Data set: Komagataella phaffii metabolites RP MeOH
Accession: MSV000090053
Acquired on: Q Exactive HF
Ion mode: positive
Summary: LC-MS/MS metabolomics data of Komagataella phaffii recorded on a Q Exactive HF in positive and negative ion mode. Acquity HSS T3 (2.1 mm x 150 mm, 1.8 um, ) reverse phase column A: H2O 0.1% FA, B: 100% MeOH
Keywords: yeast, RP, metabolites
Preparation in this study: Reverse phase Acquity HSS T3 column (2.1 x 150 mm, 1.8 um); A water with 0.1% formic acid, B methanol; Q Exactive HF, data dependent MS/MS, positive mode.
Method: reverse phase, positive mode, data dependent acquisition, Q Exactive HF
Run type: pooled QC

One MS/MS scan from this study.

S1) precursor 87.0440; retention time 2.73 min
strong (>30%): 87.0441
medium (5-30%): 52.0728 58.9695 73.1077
Likely formula C4H6O2 ([M+H]+, ion C4H7O2+).
